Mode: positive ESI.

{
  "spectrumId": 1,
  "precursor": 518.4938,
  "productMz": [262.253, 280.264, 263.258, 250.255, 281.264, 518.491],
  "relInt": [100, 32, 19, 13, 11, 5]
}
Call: Tentatively the lipid Cer 34:2;O2 (C34H65NO3, [M+H-H2O]+). Confidence 0.63. Elutes at 11.1 min.
Peak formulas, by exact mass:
  m/z 262.253 C18H32N+
  m/z 280.264 C18H34NO+
  m/z 518.491 precursor

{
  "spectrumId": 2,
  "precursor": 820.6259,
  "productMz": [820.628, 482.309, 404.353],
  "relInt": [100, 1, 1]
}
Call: Tentatively the lipid HexCer 40:2;O3 (C46H87NO9, [M+Na]+). Another ion of the same compound would help confirm this. Confidence 0.55. Elutes at 11.8 min.
Peak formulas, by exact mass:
  m/z 404.353 C26H46NO2+
  m/z 820.628 precursor

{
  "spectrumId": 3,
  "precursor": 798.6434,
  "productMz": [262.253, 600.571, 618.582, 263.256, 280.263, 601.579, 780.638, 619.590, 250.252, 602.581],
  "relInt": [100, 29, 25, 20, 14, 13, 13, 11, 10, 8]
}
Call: Tentatively the lipid HexCer 40:2;O3 (C46H87NO9, [M+H]+). Confidence 0.60. Elutes at 11.8 min.
Peak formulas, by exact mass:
  m/z 250.252 C17H32N+
  m/z 262.253 C18H32N+
  m/z 280.263 C18H34NO+
  m/z 600.571 C40H74NO2+
  m/z 601.579 C40H75NO2+•
  m/z 618.582 C40H76NO3+

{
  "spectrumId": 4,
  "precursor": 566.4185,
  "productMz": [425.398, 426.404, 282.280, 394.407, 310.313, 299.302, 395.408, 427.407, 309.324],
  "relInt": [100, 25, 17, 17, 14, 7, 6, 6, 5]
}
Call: Ion formula probably C34H57NNaO4+. Another ion of the same compound would help confirm this. Confidence 0.74. Elutes at 9.6 min.
Peak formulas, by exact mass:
  m/z 282.280 C18H36NO+
  m/z 425.398 C27H53O3+

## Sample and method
Source given for the study: food metagenome
Instrument: maXis
This injection: extract: ethanol-water; method: C18 reverse phase, positive ESI, maXis Impact HD; material: food
Title: GFOP - Food - Plate1-26;28
